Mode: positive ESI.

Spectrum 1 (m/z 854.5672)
184.0433(1000)
185.0798(36)
526.3463(16)
544.4282(36)
550.3367(18)
568.4074(35)
655.6189(262) "C48H79+"
669.6185(83)
767.6146(24)
794.4854(24)
818.8592(21)
835.7659(32)
836.6608(142)
837.7256(31)
Assignment: Best ion formula, uncertain: C50H81NO8P+. Retention 33.0 min.

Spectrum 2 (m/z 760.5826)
183.9948(1000)
184.8448(23)
496.3474(17)
506.4178(653)
507.4231(24)
522.3594(37)
575.5375(59) "C38H71O3+"
578.3998(22)
605.5975(25)
606.5667(309)
619.5368(58)
701.5561(18)
742.5861(78)
743.5521(29)
Assignment: C42H83NO8P+; most likely C42H82NO8P as [M+H]+. No structure assigned. Retention 32.2 min.

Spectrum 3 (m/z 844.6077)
264.2147(232)
265.1771(16)
490.4833(17)
502.4813(256) "C30H64NO4+"
503.4786(24)
504.5381(56)
505.3580(15)
506.2814(16)
520.5178(282)
521.5220(19)
659.6345(1000) "C44H83O3+"
660.6051(12)
682.6121(30)
826.6018(22)
Assignment: Likely the lipid PS 40:2 (C46H86NO10P, [M+H]+). This scan alone may not settle the call. Retention 33.3 min.

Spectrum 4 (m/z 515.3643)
347.1767(112) "C20H28O3P+"
403.2390(1000) "C24H36O3P+"
459.3017(392) "C28H44O3P+"
515.3646(47) "precursor"
Assignment: Tentatively Irgafos 38, CCOP(Oc1c(C)cc(C(C)(C)C)cc1C(C)(C)C)Oc1c(C)cc(C(C)(C)C)cc1C(C)(C)C or a related isomer (C32H51O3P, [M+H]+). Retention 32.4 min.
Structure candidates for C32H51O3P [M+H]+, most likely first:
- Irgafos 38, CCOP(Oc1c(C)cc(C(C)(C)C)cc1C(C)(C)C)Oc1c(C)cc(C(C)(C)C)cc1C(C)(C)C: 0.21
- CCCCOP(Oc1ccc(C(C)(C)C)cc1C(C)(C)C)Oc1ccc(C(C)(C)C)cc1C(C)(C)C (in silico): 0.07
- tert-butyl bis(2,4-ditert-butylphenyl) phosphite, CC(C)(C)OP(Oc1ccc(C(C)(C)C)cc1C(C)(C)C)Oc1ccc(C(C)(C)C)cc1C(C)(C)C: 0.07
- other: 0.65

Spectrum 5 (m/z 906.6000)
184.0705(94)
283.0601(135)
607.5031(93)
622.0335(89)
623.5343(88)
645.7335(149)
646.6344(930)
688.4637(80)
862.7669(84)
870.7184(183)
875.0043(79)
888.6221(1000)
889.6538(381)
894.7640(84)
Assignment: Best ion formula, uncertain: C47H87NO13P+. The selected precursor is its M+2 isotope peak. Retention 33.1 min.

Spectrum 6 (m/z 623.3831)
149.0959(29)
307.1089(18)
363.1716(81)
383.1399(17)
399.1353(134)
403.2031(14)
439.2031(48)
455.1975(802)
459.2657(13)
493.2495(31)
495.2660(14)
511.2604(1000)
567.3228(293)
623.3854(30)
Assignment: Neutral losses: C4H8 to 567.3228. Formula candidates: C38H56O5P+, score 0.14. Retention 32.8 min.

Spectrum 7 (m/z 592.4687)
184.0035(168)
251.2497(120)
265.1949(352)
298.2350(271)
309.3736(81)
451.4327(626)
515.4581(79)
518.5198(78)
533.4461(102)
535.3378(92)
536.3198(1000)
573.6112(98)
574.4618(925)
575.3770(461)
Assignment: Composition C32H67NO6P+; not identified further. This scan alone may not settle the call. Retention 32.5 min.

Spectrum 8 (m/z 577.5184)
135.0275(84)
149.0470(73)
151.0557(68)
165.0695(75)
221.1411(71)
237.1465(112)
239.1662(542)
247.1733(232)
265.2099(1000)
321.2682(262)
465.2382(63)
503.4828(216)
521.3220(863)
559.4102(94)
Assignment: Composition C37H69O4+; not identified further. This scan alone may not settle the call. Retention 32.9 min.

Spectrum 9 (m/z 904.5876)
184.0647(140)
547.4905(107) "C32H67O6+"
604.5648(520) "C39H74NO3+"
605.6246(719) "C41H81O2+"
631.5578(122)
644.5923(136)
746.0782(93)
747.0273(127)
786.6112(145) "C44H84NO10+"
830.7366(134)
845.5740(152) "C45H84NO11P+•"
858.5231(104) "C45H79O13P+•"
886.6437(1000)
887.7064(858)
Assignment: Best ion formula, uncertain: C47H87NO13P+. This scan alone may not settle the call. Retention 32.9 min.

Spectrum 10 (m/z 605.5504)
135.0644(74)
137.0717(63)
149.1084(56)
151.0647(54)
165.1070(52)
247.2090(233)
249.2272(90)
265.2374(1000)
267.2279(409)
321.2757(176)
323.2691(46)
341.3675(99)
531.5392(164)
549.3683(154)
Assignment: Best ion formula, uncertain: C39H73O4+. This scan alone may not settle the call. Retention 32.3 min.

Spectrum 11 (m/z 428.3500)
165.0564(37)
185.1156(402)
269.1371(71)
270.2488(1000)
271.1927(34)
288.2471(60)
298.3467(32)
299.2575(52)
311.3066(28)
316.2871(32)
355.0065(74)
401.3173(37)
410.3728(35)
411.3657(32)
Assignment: Best ion formula, uncertain: C28H46NO2+. This scan alone may not settle the call. Some main peaks are unassigned, so the spectrum may be mixed. Retention 32.5 min.

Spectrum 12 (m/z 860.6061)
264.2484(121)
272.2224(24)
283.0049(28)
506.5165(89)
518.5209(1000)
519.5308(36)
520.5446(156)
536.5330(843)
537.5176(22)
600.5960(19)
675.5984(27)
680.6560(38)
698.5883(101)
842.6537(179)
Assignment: Composition C46H86NO13+; not identified further. This scan alone may not settle the call. Retention 32.2 min.

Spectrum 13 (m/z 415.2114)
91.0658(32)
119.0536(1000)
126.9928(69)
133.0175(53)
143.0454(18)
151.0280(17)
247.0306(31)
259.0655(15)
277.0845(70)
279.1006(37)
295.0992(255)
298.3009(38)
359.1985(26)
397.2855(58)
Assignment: Best ion formula, uncertain: C24H31O6+. This scan alone may not settle the call. Retention 32.1 min.

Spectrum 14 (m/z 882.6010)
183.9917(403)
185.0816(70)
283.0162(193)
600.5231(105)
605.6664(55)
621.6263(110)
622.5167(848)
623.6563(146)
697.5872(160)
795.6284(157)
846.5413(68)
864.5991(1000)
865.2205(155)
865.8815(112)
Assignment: Best ion formula, uncertain: C52H85NO8P+. This scan alone may not settle the call. Retention 33.2 min.

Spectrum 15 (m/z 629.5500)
163.0876(30)
201.0896(30)
203.1848(30)
267.2201(49)
271.1937(85)
289.2120(61)
327.2483(29)
341.2836(1000) "C24H37O+"
342.2652(407)
343.2852(189)
345.2561(226) "C26H33+"
555.5813(36)
573.4987(51)
611.4941(55)
Assignment: Best ion formula, uncertain: C41H73O4+. Retention 32.4 min.

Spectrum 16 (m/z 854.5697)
183.9948(1000)
579.5537(42)
591.3975(45) "C38H56O3P+"
636.5693(137) "C43H74NO2+"
655.6052(914)
669.6709(369)
676.5657(98)
794.5231(80)
795.6172(56)
818.7133(75)
819.6625(42)
835.6768(94)
836.6553(864)
837.5936(152)
Assignment: Tentatively the lipid PC 42:10 (C50H80NO8P, [M+H]+). This scan alone may not settle the call. Retention 31.9 min.

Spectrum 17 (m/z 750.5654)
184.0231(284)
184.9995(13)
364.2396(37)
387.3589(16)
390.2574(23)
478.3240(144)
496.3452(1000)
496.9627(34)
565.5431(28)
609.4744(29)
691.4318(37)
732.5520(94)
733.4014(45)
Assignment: Best ion formula, uncertain: C40H81NO9P+. This scan alone may not settle the call. Retention 31.9 min.

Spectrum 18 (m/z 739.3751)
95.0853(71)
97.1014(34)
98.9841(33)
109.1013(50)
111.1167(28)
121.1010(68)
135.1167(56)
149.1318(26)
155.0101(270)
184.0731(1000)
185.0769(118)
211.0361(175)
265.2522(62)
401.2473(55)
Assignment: Low-mass fragments fit 135.1167 C10H15+, 121.1010 C9H13+, 95.0853 C7H11+. Retention 32.6 min.

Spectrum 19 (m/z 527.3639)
163.1115(10)
359.1766(23)
415.2389(260) "C25H36O3P+"
471.3015(1000) "C29H44O3P+"
527.3619(103) "precursor"
Assignment: C33H52O3P+; most likely C33H51O3P as [M+H]+. No structure assigned. Class: Benzene and substituted derivatives. Retention 31.9 min.
Structure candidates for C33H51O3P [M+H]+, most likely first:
- CC(C)(C)OP1Oc2c(cc(C(C)(C)C)cc2C(C)(C)C)Cc2cc(C(C)(C)C)cc(C(C)(C)C)c2O1: 0.12
- CCCCOP1Oc2c(cc(C(C)(C)C)cc2C(C)(C)C)Cc2cc(C(C)(C)C)cc(C(C)(C)C)c2O1 (in silico): 0.10
- CC(C)COP1Oc2c(cc(C(C)(C)C)cc2C(C)(C)C)Cc2cc(C(C)(C)C)cc(C(C)(C)C)c2O1: 0.07
- CCC(C)OP1Oc2c(cc(C(C)(C)C)cc2C(C)(C)C)Cc2cc(C(C)(C)C)cc(C(C)(C)C)c2O1: 0.04
- other: 0.67

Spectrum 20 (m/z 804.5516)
184.0364(614) "C4H11NO5P+"
447.4977(16)
605.5782(1000)
619.5813(398) "C44H75O+"
785.7211(11)
786.5875(81)
Assignment: Best ion formula, uncertain: C46H79NO8P+. Retention 32.5 min.

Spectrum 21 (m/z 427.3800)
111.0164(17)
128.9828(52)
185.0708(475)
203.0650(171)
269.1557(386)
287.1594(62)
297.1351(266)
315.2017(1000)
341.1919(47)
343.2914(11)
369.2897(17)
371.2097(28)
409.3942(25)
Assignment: Composition C26H51O4+; not identified further. This scan alone may not settle the call. Some main peaks are unassigned, so the spectrum may be mixed. Retention 32.8 min.

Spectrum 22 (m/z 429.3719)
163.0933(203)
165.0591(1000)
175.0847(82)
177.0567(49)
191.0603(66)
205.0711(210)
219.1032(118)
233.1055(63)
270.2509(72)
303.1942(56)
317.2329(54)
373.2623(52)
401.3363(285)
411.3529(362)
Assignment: Best ion formula, uncertain: C29H49O2+. This scan alone may not settle the call. Some main peaks are unassigned, so the spectrum may be mixed. Retention 32.5 min.

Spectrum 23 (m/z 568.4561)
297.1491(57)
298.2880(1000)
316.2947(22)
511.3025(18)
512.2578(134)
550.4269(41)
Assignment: Formula candidates: C33H62NO6+, score 0.32. Retention 32.5 min.

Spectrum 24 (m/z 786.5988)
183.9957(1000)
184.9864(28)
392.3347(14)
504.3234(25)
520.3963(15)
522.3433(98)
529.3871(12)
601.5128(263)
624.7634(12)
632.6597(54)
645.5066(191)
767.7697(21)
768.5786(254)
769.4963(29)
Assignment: Best ion formula, uncertain: C44H85NO8P+. Retention 32.6 min.

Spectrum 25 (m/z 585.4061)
109.1008(17)
253.0983(11)
267.1143(58) "C14H20O3P+"
323.1761(28)
361.1557(121) "C20H26O4P+"
417.2181(530) "C24H34O4P+"
455.2699(14)
473.2810(1000) "C28H42O4P+"
529.3433(65) "C32H50O4P+"
Assignment: Best ion formula, uncertain: C36H58O4P+. Retention 32.6 min.

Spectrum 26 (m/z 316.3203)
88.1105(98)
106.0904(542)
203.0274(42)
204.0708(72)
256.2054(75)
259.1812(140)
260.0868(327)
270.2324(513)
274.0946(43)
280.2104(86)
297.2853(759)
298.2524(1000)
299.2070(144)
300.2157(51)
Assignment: Best ion formula, uncertain: C19H42NO2+. Retention 33.0 min.

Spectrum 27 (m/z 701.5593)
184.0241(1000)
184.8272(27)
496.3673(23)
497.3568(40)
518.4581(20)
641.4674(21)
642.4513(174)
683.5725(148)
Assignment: Best ion formula, uncertain: C39H78N2O6P+. This scan alone may not settle the call. Retention 32.5 min.

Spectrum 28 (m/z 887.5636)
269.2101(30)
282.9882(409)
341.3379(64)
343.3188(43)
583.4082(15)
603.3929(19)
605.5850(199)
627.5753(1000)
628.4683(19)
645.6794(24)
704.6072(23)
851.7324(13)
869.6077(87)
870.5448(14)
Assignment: Composition C45H85NaO13P+; not identified further. This scan alone may not settle the call. Retention 32.4 min.

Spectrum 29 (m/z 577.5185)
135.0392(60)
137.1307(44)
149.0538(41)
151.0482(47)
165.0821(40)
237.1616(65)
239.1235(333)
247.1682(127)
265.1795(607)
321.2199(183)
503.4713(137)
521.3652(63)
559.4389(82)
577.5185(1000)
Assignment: Composition C37H69O4+; not identified further. This scan alone may not settle the call. Retention 31.9 min.

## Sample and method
Sample origin: Homo sapiens
Instrument: LTQ Orbitrap Velos
Preparation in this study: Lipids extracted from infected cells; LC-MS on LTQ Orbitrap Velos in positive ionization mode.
Sample: strain: 2B4; material: cells; dose: MOI 5; treatment: mock infection; time: 72 h post-infection; method: lipidomics, positive ionization, LTQ Orbitrap Velos
Title: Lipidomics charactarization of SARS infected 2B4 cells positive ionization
Tags: proteomics
Accession: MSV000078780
